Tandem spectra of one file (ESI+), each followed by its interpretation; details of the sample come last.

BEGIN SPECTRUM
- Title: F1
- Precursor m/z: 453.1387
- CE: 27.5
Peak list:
(85.029 32)
(107.049 77) <C7H7O+>
(123.044 999) <C7H7O2+>
(131.049 34)
(135.044 379) <C8H7O2+>
(147.044 44) <C9H7O2+>
(163.039 480) <C9H7O3+>
(177.054 53) <C10H9O3+>
(179.034 45) <C9H7O4+>
(269.080 45) <C16H13O4+>
(297.076 132)
(315.086 54) <C17H15O6+>
(339.086 34)
(381.094 31)
END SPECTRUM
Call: [M+H]+ of C21H24O11; a weak lead is O=C(c1ccc(O)c(C2OC(CO)C(O)C(O)C2O)c1O)C(O)Cc1ccc(O)c(O)c1 or something close to it.
Ranked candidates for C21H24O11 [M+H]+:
  O=C(c1ccc(O)c(C2OC(CO)C(O)C(O)C2O)c1O)C(O)Cc1ccc(O)c(O)c1: 46%
  none of these: 54%

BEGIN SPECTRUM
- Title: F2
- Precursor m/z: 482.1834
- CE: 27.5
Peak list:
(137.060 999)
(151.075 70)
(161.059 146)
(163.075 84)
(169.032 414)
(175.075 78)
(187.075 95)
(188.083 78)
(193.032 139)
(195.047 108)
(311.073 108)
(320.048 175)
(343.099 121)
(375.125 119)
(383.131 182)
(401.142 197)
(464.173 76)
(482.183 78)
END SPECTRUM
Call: Likely calcium adduct ion: CaC17H36N3O8S+.

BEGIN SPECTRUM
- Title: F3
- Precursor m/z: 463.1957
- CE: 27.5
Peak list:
(55.055 334) <C4H7+>
(67.055 861) <C5H7+>
(69.071 440) <C5H9+>
(79.055 687) <C6H7+>
(81.070 999) <C6H9+>
(83.086 301) <C6H11+>
(91.055 671) <C7H7+>
(93.070 772) <C7H9+>
(95.086 454) <C7H11+>
(105.070 526) <C8H9+>
(107.086 435) <C8H11+>
(119.086 307) <C9H11+>
(121.101 310) <C9H13+>
(131.085 301) <C10H11+>
(133.101 478) <C10H13+>
(147.117 279) <C11H15+>
(149.132 300) <C11H17+>
(367.153 534) <C22H23O5+ (loss of C2H8O4)>
END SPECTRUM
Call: Best ion formula, uncertain: C24H31O9+.

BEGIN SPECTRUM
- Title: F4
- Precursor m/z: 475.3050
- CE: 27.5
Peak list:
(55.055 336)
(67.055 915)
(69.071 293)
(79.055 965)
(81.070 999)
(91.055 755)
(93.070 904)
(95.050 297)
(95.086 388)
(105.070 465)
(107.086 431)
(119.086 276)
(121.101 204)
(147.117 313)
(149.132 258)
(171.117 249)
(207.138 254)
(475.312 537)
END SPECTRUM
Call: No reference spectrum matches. Formula: undetermined. By mass alone: 171.117 C13H15+, 149.132 C11H17+, 147.117 C11H15+, 121.101 C9H13+, 119.086 C9H11+, 107.086 C8H11+, 105.070 C8H9+, 95.086 C7H11+, 95.050 C6H7O+, 93.070 C7H9+, 91.055 C7H7+, 81.070 C6H9+, 79.055 C6H7+. Often a marker: 91.055 (benzyl or tropylium); isomers are possible.

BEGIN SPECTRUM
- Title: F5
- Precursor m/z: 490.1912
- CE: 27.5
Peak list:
(97.029 999) <C5H5O2+>
(106.029 64) <C6H4NO+>
(124.039 111) <C6H6NO2+>
(220.060 224) <C11H10NO4+>
(238.070 44) <C11H12NO5+>
(299.138 39)
(315.133 103)
(316.141 79)
(400.123 93) <C17H22NO10+ (loss of C4H10O2)>
END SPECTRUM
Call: C21H32NO12+; most likely C21H31NO12 as [M+H]+. No structure assigned.

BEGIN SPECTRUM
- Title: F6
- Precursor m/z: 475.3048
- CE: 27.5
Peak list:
(55.055 248) <C4H7+>
(67.055 999) <C5H7+>
(69.071 240) <C5H9+>
(79.055 984) <C6H7+>
(81.070 996) <C6H9+>
(91.055 687) <C7H7+>
(93.070 988) <C7H9+>
(95.050 270) <C6H7O+>
(95.086 327) <C7H11+>
(105.070 450) <C8H9+>
(107.086 392) <C8H11+>
(119.086 238) <C9H11+>
(121.101 183) <C9H13+>
(147.117 295) <C11H15+>
(149.132 269) <C11H17+>
(171.117 232) <C13H15+>
(207.138 263) <C13H19O2+>
(475.306 599) <C28H43O6+ (precursor)>
END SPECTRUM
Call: Best ion formula, uncertain: C28H43O6+.

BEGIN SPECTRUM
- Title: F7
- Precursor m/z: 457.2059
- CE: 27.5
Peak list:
(79.055 66) <C6H7+>
(81.071 43) <C6H9+>
(91.055 32)
(93.070 65) <C7H9+>
(105.070 107) <C8H9+>
(109.065 43) <C7H9O+>
(121.065 39)
(121.101 159) <C9H13+>
(127.039 31)
(149.096 999) <C10H13O+>
(151.112 54) <C10H15O+>
(191.143 158) <C13H19O+>
END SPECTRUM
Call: Best ion formula, uncertain: C22H33O10+.

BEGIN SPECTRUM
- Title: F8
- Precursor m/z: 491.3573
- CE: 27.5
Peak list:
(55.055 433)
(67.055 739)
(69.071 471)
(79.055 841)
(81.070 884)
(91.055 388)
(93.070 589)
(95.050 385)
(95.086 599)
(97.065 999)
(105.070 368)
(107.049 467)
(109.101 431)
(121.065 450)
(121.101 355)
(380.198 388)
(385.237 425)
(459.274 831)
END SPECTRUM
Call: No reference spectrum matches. Formula: undetermined. By mass alone: 121.101 C9H13+, 121.065 C8H9O+, 109.101 C8H13+, 107.049 C7H7O+, 105.070 C8H9+, 97.065 C6H9O+, 95.086 C7H11+, 95.050 C6H7O+, 93.070 C7H9+, 91.055 C7H7+, 81.070 C6H9+. Often a marker: 91.055 (benzyl or tropylium); isomers are possible.

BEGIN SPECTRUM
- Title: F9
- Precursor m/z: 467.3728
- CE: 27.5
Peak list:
(55.055 134) <C4H7+>
(57.071 313) <C4H9+>
(59.050 40) <C3H7O+>
(67.055 999) <C5H7+>
(69.070 69) <C5H9+>
(71.086 286) <C5H11+>
(81.070 270) <C6H9+>
(83.086 134) <C6H11+>
(85.102 110) <C6H13+>
(91.055 68) <C7H7+>
(95.086 254) <C7H11+>
(97.101 52) <C7H13+>
(109.101 731) <C8H13+>
(119.086 47) <C9H11+>
(123.117 43) <C9H15+>
(173.117 191) <C9H17O3+>
(239.236 85) <C16H31O+>
(467.372 732) <C28H51O5+ (precursor)>
END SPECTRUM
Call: Best ion formula, uncertain: C28H51O5+.

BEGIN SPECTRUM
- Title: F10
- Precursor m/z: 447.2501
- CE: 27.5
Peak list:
(55.055 340) <C4H7+>
(57.034 471) <C3H5O+>
(67.055 636) <C5H7+>
(69.071 379) <C5H9+>
(79.055 285) <C6H7+>
(81.070 581) <C6H9+>
(83.086 300) <C6H11+>
(93.070 402) <C7H9+>
(95.086 470) <C7H11+>
(98.985 490) <H4O4P+>
(107.086 233) <C8H11+>
(109.101 250) <C8H13+>
(113.000 999) <CH6O4P+>
(137.000 542) <C3H6O4P+>
(155.010 456) <C3H8O5P+>
(311.257 477) <C19H35O3+>
(335.258 990) <C21H35O3+>
(447.251 703) <C22H40O7P+ (precursor)>
END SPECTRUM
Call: Best ion formula, uncertain: C22H40O7P+.
Ranked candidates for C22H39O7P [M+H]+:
  CCC=CCC=CCC=CCCCCCCCC(=O)OCC(O)COP(=O)(O)OC (in silico): 17%
  none of these: 83%

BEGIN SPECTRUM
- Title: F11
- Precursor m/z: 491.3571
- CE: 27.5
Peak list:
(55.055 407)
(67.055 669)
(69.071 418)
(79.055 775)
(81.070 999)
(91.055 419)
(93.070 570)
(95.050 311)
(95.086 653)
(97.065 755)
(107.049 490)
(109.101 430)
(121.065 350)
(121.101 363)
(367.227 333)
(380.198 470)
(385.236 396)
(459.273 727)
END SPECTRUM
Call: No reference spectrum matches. Formula: undetermined. By mass alone: 121.101 C9H13+, 121.065 C8H9O+, 109.101 C8H13+, 107.049 C7H7O+, 97.065 C6H9O+, 95.086 C7H11+, 95.050 C6H7O+, 93.070 C7H9+, 91.055 C7H7+, 81.070 C6H9+. Often a marker: 91.055 (benzyl or tropylium); isomers are possible.

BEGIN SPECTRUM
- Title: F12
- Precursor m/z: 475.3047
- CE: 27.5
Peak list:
(55.055 266) <C4H7+>
(67.055 935) <C5H7+>
(69.071 271) <C5H9+>
(79.055 999) <C6H7+>
(81.070 935) <C6H9+>
(91.055 681) <C7H7+>
(93.070 892) <C7H9+>
(95.050 220) <C6H7O+>
(95.086 366) <C7H11+>
(105.070 416) <C8H9+>
(107.086 410) <C8H11+>
(117.070 178) <C9H9+>
(119.086 254) <C9H11+>
(147.117 347) <C11H15+>
(149.132 287) <C11H17+>
(171.117 262) <C13H15+>
(207.138 242) <C13H19O2+>
(475.305 642) <C28H43O6+ (precursor)>
END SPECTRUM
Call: Best ion formula, uncertain: C28H43O6+.

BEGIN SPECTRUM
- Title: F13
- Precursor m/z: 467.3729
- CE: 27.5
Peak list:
(55.055 128) <C4H7+>
(57.071 360) <C4H9+>
(59.050 48) <C3H7O+>
(67.055 999) <C5H7+>
(69.071 107) <C5H9+>
(71.086 234) <C5H11+>
(81.071 279) <C6H9+>
(83.086 141) <C6H11+>
(85.102 126) <C6H13+>
(91.055 63) <C7H7+>
(95.086 240) <C7H11+>
(97.102 56) <C7H13+>
(109.101 711) <C8H13+>
(119.086 53) <C9H11+>
(155.106 44) <C9H15O2+>
(173.117 254) <C9H17O3+>
(239.236 86) <C16H31O+>
(467.373 851) <C28H51O5+ (precursor)>
END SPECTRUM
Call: Best ion formula, uncertain: C28H51O5+.

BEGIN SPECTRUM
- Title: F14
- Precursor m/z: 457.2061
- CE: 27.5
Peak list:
(69.034 41) <C4H5O+>
(79.055 53) <C6H7+>
(81.070 38)
(85.029 35)
(91.054 34)
(93.070 71) <C7H9+>
(97.029 49) <C5H5O2+>
(105.070 107) <C8H9+>
(107.049 36)
(109.065 34)
(121.065 42) <C8H9O+>
(121.101 168) <C9H13+>
(133.028 31)
(149.096 999) <C10H13O+>
(151.112 52) <C10H15O+>
(191.143 169) <C13H19O+>
(209.153 34)
END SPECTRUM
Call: Best ion formula, uncertain: C22H33O10+.

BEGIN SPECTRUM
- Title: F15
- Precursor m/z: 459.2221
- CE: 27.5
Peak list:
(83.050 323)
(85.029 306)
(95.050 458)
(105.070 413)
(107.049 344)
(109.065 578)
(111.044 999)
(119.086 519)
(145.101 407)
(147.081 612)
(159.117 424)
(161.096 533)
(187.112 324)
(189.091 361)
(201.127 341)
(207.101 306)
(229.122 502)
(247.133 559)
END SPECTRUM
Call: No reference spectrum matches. Formula: undetermined. By mass alone: 159.117 C12H15+, 145.101 C11H13+, 119.086 C9H11+, 111.044 C6H7O2+, 109.065 C7H9O+, 107.049 C7H7O+, 105.070 C8H9+, 95.050 C6H7O+, 85.029 C4H5O2+, 83.050 C5H7O+.

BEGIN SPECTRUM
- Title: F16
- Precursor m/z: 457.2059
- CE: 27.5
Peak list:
(69.034 306) <C4H5O+>
(81.034 272) <C5H5O+>
(81.070 345) <C6H9+>
(85.029 417) <C4H5O2+>
(93.070 176) <C7H9+>
(95.050 999) <C6H7O+>
(97.029 324) <C5H5O2+>
(99.044 329) <C5H7O2+>
(107.086 197) <C8H11+>
(109.029 255) <C6H5O2+>
(109.101 191) <C8H13+>
(127.039 374) <C6H7O3+>
(133.101 182) <C10H13+>
(135.080 267) <C9H11O+>
(153.091 315) <C9H13O2+>
(191.143 279) <C13H19O+>
(209.153 585) <C13H21O2+>
(316.138 173)
END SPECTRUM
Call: C22H33O10+; most likely C22H32O10 as [M+H]+. No structure assigned.
Ranked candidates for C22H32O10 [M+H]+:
  CC1=CC(=O)CC(C)(C)C1C=CC(C)OC1OC(COC(=O)CC(=O)O)C(O)C(O)C1O (in silico): 11%
  none of these: 89%

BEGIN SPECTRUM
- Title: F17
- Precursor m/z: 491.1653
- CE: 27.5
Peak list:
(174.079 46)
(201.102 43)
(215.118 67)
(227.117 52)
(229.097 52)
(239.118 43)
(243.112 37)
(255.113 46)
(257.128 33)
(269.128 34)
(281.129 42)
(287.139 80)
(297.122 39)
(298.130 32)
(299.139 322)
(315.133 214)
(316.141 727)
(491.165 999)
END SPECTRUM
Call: Reads as metal adduct ion.

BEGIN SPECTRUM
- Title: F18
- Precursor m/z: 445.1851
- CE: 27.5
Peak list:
(67.055 777) <C5H7+>
(79.055 999) <C6H7+>
(81.070 848) <C6H9+>
(91.054 962) <C7H7+>
(93.070 720) <C7H9+>
(95.086 384) <C7H11+>
(105.070 777) <C8H9+>
(107.086 369) <C8H11+>
(119.086 495) <C9H11+>
(131.086 540) <C10H11+>
(133.101 772) <C10H13+>
(173.060 410) <C11H9O2+>
(175.112 486) <C12H15O+>
(199.075 804) <C13H11O2+>
(231.028 443) <C12H7O5+>
(245.044 748) <C13H9O5+>
(271.060 815) <C15H11O5+>
(395.149 748) <C23H23O6+ (loss of CH6O2)>
END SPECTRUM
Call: C24H29O8+; most likely C24H28O8 as [M+H]+. No structure assigned.

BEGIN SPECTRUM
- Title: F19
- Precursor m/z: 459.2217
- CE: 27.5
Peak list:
(67.055 57) <C5H7+>
(81.034 89) <C5H5O+>
(81.070 148) <C6H9+>
(85.029 128) <C4H5O2+>
(91.055 90) <C7H7+>
(93.071 79) <C7H9+>
(95.086 142) <C7H11+>
(97.029 57) <C5H5O2+>
(105.070 173) <C8H9+>
(107.086 104) <C8H11+>
(109.029 92) <C6H5O2+>
(119.086 470) <C9H11+>
(127.039 70) <C6H7O3+>
(133.101 581) <C10H13+>
(135.117 130) <C10H15+>
(175.148 999) <C13H19+>
(193.159 116) <C13H21O+>
(248.136 62)
END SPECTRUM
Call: C22H35O10+; most likely C22H34O10 as [M+H]+. No structure assigned.

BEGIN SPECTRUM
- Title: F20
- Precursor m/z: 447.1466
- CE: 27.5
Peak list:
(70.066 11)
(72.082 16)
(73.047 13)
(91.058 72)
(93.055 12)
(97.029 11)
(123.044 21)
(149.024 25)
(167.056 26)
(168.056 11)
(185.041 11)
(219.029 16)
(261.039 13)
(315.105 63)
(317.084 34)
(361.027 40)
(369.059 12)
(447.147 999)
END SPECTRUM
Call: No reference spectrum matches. Formula: undetermined. Mass differences fit C5H8O4 to 315.105. By mass alone: 168.056 C10H6N3+, 123.044 C7H7O2+, 97.029 C5H5O2+, 93.055 C3H9O3+, 70.066 C4H8N+. Often a marker: 70.066 (proline immonium); isomers are possible.

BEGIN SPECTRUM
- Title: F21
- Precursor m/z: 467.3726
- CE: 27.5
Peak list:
(55.055 131) <C4H7+>
(57.071 382) <C4H9+>
(67.055 999) <C5H7+>
(69.071 101) <C5H9+>
(71.086 234) <C5H11+>
(81.070 290) <C6H9+>
(83.086 170) <C6H11+>
(85.102 120) <C6H13+>
(91.055 57) <C7H7+>
(93.070 42) <C7H9+>
(95.086 271) <C7H11+>
(97.102 52) <C7H13+>
(109.101 787) <C8H13+>
(119.085 48) <C9H11+>
(123.117 49) <C9H15+>
(173.117 259) <C9H17O3+>
(239.237 82) <C16H31O+>
(467.373 831) <C28H51O5+ (precursor)>
END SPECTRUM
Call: Best ion formula, uncertain: C28H51O5+.

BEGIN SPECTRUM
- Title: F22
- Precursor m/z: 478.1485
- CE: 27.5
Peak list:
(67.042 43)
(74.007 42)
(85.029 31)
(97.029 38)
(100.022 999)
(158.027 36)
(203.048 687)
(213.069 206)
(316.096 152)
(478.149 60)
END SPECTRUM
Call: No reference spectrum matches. Ranked ion formulas (unconfirmed): C18H28N3O10S+ (86% of fragment height). Assuming C18H28N3O10S+: fragment formulas: 316.096 C12H18N3O5S+, 100.022 C4H6NS+, 74.007 C2H4NS+. Mass differences fit C6H10O5 to 316.096.

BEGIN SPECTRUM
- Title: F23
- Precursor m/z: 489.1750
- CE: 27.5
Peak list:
(178.062 89) <C10H10O3+•>
(181.086 41) <C10H13O3+>
(191.070 60) <C11H11O3+>
(205.049 39) <C11H9O4+>
(283.058 36)
(311.091 124) <C18H15O5+>
(313.105 41)
(325.105 62)
(326.114 83) <C19H18O5+•>
(341.100 40)
(341.137 126) <C20H21O5+>
(369.134 142) <C21H21O6+>
(383.152 42)
(399.144 41) <C22H23O7+ (loss of C3H6O3)>
(425.159 36) <C24H25O7+ (loss of CH2O2 + H2O)>
(443.169 266) <C24H27O8+ (loss of CH2O2)>
(471.165 735) <C25H27O9+ (loss of H2O)>
(489.175 999) <C25H29O10+ (precursor)>
END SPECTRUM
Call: C25H29O10+; most likely C25H28O10 as [M+H]+. No structure assigned.

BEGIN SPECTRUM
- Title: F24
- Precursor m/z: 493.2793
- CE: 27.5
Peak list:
(67.055 527) <C5H7+>
(79.055 619) <C6H7+>
(81.034 652) <C5H5O+>
(81.070 582) <C6H9+>
(91.055 475) <C7H7+>
(93.070 666) <C7H9+>
(95.050 384) <C6H7O+>
(95.086 497) <C7H11+>
(105.070 314) <C8H9+>
(107.086 418) <C8H11+>
(119.086 298) <C9H11+>
(135.117 460) <C10H15+>
(145.101 303) <C11H13+>
(163.112 695) <C11H15O+>
(193.122 396) <C12H17O2+>
(211.133 518) <C12H19O3+>
(227.127 999) <C12H19O4+>
(493.279 801) <C27H41O8+ (precursor)>
END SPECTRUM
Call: Best ion formula, uncertain: C27H41O8+.

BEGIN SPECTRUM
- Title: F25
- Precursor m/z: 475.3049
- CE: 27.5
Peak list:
(55.055 278) <C4H7+>
(67.055 977) <C5H7+>
(69.071 281) <C5H9+>
(79.055 995) <C6H7+>
(81.070 999) <C6H9+>
(91.055 725) <C7H7+>
(93.070 889) <C7H9+>
(95.050 292) <C6H7O+>
(95.086 457) <C7H11+>
(105.070 393) <C8H9+>
(107.086 371) <C8H11+>
(119.086 293) <C9H11+>
(121.101 200) <C9H13+>
(147.117 300) <C11H15+>
(149.132 263) <C11H17+>
(171.117 252) <C13H15+>
(207.138 287) <C13H19O2+>
(475.307 668) <C28H43O6+ (precursor)>
END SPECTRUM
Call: Best ion formula, uncertain: C28H43O6+.
